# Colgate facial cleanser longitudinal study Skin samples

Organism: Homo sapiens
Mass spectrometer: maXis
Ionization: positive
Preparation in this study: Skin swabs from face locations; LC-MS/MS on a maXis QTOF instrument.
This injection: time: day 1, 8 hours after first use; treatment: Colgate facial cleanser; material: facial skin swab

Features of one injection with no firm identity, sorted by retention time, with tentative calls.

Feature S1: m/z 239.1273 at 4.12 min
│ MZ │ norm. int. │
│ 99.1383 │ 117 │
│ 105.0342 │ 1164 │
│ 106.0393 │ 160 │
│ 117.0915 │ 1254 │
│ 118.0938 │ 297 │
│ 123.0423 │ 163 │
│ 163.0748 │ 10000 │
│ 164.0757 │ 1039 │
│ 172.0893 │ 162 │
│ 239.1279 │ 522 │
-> Likely formula C13H18O4 ([M+H]+, ion C13H19O4+). A better scan would help confirm this. (p = 0.89).
Peak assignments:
m/z 105.0342 C7H5O+ (loss of C6H14O3)
m/z 117.0915 C6H13O2+ (loss of C7H6O2)
m/z 163.0748 C10H11O2+ (loss of C3H8O2)
m/z 239.1279 C13H19O4+ (precursor)

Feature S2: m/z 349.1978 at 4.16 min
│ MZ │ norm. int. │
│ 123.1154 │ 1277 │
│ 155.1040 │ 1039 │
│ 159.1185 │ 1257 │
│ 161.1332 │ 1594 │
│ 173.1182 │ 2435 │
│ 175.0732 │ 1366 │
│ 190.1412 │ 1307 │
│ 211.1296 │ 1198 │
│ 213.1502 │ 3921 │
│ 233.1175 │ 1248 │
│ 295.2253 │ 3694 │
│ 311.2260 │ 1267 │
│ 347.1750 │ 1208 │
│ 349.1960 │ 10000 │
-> Tentative composition C18H30NaO5+. A better scan would help confirm this.

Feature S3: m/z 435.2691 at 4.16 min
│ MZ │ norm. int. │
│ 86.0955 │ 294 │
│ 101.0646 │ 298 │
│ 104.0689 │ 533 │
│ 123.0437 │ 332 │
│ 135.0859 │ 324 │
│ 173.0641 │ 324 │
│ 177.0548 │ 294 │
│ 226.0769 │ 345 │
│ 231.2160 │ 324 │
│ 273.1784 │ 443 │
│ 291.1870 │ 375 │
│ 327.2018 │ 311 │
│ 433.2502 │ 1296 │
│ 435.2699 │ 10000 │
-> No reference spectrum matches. Formula: undetermined. Low-mass fragments fit 123.0437 C7H7O2+, 86.0955 C5H12N+.

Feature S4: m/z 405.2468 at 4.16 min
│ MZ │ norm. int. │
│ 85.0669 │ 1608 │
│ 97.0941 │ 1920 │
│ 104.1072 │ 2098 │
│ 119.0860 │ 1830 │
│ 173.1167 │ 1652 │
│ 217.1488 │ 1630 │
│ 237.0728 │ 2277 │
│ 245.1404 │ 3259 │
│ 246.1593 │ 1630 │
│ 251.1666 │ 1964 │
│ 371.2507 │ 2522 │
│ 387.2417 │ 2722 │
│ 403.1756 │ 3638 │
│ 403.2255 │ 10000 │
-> Composition C20H37O8+; not identified further. A better scan would help confirm this. Some main peaks are unassigned, so the spectrum may be mixed.

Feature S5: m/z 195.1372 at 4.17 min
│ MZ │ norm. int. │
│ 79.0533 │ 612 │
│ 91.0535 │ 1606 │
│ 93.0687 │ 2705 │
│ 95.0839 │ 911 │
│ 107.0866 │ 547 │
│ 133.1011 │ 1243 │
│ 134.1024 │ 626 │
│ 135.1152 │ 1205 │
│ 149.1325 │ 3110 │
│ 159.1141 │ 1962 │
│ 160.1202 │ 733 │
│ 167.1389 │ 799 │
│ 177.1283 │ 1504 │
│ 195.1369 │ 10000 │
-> Likely formula C12H20O3 ([M+H-H2O]+, ion C12H19O2+). A better scan would help confirm this. (p = 0.81).
Peak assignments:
m/z 79.0533 C6H7+ (loss of C6H12O2)
m/z 91.0535 C7H7+ (loss of C5H12O2)
m/z 93.0687 C7H9+ (loss of C5H10O2)
m/z 133.1011 C10H13+ (loss of C2H6O2)
m/z 149.1325 C11H17+ (loss of CH2O2)
m/z 195.1369 C12H19O2+ (precursor)

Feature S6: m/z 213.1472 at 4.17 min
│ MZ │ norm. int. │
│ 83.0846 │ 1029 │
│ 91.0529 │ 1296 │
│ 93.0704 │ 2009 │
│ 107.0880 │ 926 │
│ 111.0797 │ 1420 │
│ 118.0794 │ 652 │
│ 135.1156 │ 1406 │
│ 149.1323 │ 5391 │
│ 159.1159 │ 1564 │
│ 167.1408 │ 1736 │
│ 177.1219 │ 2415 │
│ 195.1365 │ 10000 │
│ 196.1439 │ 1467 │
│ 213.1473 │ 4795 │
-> Likely formula C12H20O3 ([M+H]+, ion C12H21O3+). A better scan would help confirm this. (p = 0.73).
Peak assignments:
m/z 83.0846 C6H11+ (loss of C6H10O3)
m/z 93.0704 C7H9+ (loss of C5H12O3)
m/z 111.0797 C7H11O+ (loss of C5H10O2)
m/z 135.1156 C10H15+ (loss of C2H6O3)
m/z 149.1323 C11H17+ (loss of CH2O2 + H2O)
m/z 159.1159 C12H15+ (loss of 3 H2O)
m/z 195.1365 C12H19O2+ (loss of H2O)
m/z 213.1473 C12H21O3+ (precursor)

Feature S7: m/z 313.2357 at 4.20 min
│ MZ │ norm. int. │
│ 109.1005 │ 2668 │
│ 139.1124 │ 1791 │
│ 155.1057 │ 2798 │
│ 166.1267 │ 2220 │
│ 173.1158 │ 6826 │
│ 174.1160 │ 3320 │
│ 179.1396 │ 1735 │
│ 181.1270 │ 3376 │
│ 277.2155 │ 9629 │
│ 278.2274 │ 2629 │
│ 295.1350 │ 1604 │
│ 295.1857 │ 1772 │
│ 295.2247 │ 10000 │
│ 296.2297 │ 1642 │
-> Composition C18H33O4+; not identified further.

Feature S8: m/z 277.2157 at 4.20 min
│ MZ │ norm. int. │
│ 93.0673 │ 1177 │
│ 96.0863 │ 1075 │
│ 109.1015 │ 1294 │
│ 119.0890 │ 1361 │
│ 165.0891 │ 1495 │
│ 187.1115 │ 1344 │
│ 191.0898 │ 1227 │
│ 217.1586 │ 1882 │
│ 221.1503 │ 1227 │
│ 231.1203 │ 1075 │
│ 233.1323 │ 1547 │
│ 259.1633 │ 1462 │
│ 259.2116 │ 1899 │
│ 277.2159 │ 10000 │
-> Tentative composition C18H29O2+. Some main peaks are unassigned, so the spectrum may be mixed.

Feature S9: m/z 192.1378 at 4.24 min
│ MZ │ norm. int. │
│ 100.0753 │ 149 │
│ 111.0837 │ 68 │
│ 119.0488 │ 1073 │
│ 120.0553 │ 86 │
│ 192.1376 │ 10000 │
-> [M+H]+ of C12H17NO; best candidate, uncertain: DEET, CCN(CC)C(=O)c1cccc(C)c1. (p = 0.52).
Peak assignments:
m/z 100.0753 C5H10NO+ (loss of C7H8)
m/z 119.0488 C8H7O+ (loss of C4H11N)
m/z 192.1376 C12H18NO+ (precursor)
Candidates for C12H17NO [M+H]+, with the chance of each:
0.52 DEET, CCN(CC)C(=O)c1cccc(C)c1
0.14 N,N-diethyl-4-methylbenzamide, CCN(CC)C(=O)c1ccc(C)cc1
0.04 N,N-diethyl-2-methylbenzamide, CCN(CC)C(=O)c1ccccc1C
0.30 not listed

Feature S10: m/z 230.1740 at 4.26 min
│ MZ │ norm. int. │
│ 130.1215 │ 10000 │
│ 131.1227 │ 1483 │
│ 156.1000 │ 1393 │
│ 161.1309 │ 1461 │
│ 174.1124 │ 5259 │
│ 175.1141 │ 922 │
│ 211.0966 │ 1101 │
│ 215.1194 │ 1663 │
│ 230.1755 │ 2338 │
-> Icaridin, CCC(C)OC(=O)N1CCCCC1CCO; C12H23NO3, [M+H]+. No standard was run. A better scan would help confirm this. (p = 0.93).
Peak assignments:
m/z 130.1215 C7H16NO+ from *N1CCCCC1CCO
m/z 174.1124 C8H16NO3+ from *OC(=O)N1CCCCC1CCO
m/z 230.1755 C12H24NO3+ (precursor)
Candidates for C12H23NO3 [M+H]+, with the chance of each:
0.93 Icaridin, CCC(C)OC(=O)N1CCCCC1CCO
0.07 not listed

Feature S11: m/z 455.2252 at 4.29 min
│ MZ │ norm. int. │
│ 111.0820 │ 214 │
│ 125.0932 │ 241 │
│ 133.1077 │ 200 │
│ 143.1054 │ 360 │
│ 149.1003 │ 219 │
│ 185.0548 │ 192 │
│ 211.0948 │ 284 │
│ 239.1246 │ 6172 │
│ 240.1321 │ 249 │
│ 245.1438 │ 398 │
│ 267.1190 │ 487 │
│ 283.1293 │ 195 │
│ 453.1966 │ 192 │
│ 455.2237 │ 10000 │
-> Tentative composition C21H36NaO9+.
Peak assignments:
m/z 143.1054 C8H15O2+
m/z 211.0948 C11H15O4+
m/z 239.1246 C11H20NaO4+
m/z 267.1190 C12H20NaO5+ (loss of C9H16O4)
m/z 455.2237 C21H36NaO9+ (precursor)

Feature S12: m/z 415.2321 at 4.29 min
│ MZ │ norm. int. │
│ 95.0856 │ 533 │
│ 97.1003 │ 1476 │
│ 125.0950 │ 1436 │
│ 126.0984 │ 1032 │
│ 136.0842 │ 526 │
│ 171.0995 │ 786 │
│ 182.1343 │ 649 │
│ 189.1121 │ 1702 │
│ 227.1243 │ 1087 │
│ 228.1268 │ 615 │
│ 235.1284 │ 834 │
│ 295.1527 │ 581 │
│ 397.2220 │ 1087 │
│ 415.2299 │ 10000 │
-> Composition C21H35O8+; not identified further. Another ion of the same compound would help confirm this.

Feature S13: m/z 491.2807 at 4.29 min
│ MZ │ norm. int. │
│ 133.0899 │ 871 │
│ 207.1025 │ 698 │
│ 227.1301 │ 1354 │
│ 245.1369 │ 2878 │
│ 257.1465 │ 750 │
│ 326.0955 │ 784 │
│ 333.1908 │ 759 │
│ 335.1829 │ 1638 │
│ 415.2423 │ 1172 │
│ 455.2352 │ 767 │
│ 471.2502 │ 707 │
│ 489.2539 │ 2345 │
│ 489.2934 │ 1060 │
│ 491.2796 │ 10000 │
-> Tentative composition C22H44NaO10+. Another ion of the same compound would help confirm this.

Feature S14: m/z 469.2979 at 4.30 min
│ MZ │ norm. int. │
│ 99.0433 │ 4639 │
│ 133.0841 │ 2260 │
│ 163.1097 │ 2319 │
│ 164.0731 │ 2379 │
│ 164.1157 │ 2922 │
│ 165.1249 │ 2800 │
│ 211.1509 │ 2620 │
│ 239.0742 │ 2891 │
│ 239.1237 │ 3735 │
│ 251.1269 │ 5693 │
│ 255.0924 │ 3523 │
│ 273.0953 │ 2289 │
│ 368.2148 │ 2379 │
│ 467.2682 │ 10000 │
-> Tentative composition C22H45O10+. A better scan would help confirm this. Some main peaks are unassigned, so the spectrum may be mixed.

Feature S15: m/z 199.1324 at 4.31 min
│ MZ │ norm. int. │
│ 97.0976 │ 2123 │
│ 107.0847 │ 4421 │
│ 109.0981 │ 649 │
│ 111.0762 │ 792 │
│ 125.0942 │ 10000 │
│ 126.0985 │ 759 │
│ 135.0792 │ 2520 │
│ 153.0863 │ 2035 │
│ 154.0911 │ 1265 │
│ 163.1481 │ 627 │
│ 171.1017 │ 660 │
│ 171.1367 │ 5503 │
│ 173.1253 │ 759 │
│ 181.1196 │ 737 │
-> Composition C11H19O3+; not identified further. A better scan would help confirm this. Some main peaks are unassigned, so the spectrum may be mixed.

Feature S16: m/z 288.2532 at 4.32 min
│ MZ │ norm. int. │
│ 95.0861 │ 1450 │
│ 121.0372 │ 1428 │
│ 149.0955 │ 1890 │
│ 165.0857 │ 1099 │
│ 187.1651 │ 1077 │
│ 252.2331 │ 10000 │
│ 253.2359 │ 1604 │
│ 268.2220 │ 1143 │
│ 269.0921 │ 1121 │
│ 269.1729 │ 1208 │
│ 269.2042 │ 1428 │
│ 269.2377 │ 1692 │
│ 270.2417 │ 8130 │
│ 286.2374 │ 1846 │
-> Tentative composition C16H34NO3+.

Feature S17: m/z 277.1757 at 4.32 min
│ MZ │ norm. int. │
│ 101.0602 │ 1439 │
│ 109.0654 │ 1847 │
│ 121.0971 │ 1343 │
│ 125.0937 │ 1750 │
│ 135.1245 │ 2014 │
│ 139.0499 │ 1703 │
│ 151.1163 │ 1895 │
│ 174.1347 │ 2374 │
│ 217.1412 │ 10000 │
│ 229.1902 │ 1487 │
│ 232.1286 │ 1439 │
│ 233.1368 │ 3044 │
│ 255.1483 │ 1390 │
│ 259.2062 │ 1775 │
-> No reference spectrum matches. Formula: undetermined. Low-mass fragments fit 101.0602 C5H9O2+.

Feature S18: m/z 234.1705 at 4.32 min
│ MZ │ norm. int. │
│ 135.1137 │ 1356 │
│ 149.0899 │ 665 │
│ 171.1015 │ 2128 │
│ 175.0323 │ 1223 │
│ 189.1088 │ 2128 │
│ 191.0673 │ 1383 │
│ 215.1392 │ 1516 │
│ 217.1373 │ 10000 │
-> Tentative composition C11H24NO4+. A better scan would help confirm this. Some main peaks are unassigned, so the spectrum may be mixed.

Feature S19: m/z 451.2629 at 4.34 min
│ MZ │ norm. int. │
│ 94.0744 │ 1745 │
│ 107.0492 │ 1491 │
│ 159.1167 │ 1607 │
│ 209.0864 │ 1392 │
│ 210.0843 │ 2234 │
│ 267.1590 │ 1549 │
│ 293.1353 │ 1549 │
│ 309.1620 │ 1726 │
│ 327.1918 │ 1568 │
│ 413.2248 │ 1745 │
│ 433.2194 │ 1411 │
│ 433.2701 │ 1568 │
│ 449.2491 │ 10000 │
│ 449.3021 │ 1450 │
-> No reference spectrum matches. Formula: undetermined. Low-mass fragments fit 159.1167 C12H15+, 107.0492 C7H7O+.

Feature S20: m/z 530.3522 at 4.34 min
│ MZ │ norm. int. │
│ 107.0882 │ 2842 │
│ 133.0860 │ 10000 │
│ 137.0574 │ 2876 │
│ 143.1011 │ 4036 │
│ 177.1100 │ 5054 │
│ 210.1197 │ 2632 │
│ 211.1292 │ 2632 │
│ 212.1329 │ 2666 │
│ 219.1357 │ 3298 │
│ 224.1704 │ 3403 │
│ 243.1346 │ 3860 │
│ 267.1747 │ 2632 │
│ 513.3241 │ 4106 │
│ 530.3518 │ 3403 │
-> Tentative composition C24H52NO11+. A better scan would help confirm this. Some main peaks are unassigned, so the spectrum may be mixed.

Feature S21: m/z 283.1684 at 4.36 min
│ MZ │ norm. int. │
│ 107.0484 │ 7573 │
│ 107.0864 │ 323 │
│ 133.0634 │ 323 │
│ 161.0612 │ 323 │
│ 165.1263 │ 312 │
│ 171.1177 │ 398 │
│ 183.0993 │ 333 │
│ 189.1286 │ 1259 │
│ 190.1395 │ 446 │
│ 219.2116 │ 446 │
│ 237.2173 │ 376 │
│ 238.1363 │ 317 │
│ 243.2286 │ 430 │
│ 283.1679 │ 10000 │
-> Likely formula C19H22O2 ([M+H]+, ion C19H23O2+). (p = 0.71).
Peak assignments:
m/z 107.0484 C7H7O+ (loss of C12H16O)
m/z 133.0634 C9H9O+ (loss of C10H14O)
m/z 165.1263 C11H17O+ (loss of C8H6O)
m/z 283.1679 C19H23O2+ (precursor)

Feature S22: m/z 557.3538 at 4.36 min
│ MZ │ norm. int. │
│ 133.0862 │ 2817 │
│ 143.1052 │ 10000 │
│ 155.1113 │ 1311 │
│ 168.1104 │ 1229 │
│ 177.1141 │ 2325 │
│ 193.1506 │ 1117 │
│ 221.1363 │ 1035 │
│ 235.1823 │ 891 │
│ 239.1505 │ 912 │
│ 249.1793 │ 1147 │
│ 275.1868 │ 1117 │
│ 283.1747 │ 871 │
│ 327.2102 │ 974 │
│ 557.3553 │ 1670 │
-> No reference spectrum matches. Formula: undetermined. Low-mass fragments fit 133.0862 C6H13O3+.

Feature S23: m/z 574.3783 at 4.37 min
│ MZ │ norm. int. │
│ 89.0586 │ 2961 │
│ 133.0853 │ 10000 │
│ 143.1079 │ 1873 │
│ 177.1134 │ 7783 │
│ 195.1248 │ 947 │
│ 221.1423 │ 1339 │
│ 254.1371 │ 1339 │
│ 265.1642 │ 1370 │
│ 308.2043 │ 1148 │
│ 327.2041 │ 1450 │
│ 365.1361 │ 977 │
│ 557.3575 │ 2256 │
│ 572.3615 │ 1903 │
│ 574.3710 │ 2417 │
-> Tentative composition C26H56NO12+. (p = 0.58).
Peak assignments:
m/z 89.0586 C4H9O2+
m/z 133.0853 C6H13O3+
m/z 177.1134 C11H15NO+•
m/z 254.1371 C13H20NO4+
m/z 265.1642 C12H25O6+
m/z 308.2043 C14H30NO6+

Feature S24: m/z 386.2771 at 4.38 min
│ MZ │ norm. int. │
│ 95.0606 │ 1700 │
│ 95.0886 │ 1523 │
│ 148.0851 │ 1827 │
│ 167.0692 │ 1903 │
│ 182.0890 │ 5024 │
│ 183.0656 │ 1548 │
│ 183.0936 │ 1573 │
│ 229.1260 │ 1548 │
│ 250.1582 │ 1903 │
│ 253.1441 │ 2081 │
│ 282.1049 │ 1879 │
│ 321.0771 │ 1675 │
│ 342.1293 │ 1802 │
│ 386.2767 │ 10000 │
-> Tentative composition C23H36N3O2+. A better scan would help confirm this. Some main peaks are unassigned, so the spectrum may be mixed.

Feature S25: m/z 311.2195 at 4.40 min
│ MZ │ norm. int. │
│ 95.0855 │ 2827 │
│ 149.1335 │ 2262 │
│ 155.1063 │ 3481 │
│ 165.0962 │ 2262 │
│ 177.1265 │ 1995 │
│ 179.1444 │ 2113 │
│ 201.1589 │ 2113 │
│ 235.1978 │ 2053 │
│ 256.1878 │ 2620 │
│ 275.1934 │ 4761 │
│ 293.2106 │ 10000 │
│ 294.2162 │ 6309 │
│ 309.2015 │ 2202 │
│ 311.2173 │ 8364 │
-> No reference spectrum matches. Formula: undetermined. Low-mass fragments fit 155.1063 C9H15O2+, 95.0855 C7H11+.

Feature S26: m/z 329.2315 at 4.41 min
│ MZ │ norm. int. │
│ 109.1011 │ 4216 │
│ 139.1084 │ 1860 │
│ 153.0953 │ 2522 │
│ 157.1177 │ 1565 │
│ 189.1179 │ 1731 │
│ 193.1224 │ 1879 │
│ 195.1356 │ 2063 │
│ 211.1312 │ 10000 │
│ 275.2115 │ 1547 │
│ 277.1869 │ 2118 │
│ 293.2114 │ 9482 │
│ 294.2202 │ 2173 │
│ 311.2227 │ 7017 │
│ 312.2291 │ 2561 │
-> Likely formula C18H32O5 ([M+H]+, ion C18H33O5+).

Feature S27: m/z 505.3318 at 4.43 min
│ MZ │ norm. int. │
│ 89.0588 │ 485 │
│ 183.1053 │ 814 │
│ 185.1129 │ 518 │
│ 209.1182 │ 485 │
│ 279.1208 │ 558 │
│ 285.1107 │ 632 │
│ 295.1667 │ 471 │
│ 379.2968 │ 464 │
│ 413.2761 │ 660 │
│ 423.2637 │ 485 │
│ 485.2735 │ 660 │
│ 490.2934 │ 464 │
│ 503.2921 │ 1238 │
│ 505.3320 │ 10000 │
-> Tentative composition C24H50NaO9+. Another ion of the same compound would help confirm this.

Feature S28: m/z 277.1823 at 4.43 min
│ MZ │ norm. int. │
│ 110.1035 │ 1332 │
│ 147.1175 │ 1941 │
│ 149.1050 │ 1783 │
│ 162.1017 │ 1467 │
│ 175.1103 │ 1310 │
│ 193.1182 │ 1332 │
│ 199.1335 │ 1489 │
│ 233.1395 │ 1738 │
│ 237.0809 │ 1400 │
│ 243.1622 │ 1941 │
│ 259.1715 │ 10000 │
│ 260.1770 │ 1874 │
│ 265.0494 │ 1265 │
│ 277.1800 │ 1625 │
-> Tentative composition C14H29O3S+.

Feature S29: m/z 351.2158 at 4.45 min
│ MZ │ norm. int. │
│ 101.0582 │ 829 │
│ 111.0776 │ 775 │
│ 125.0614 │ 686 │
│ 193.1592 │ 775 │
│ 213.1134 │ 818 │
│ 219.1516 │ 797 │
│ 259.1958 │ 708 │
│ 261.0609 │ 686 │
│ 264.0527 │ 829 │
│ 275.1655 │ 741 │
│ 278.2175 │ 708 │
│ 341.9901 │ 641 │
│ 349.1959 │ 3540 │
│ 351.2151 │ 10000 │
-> Tentative composition C20H31O5+. A better scan would help confirm this.
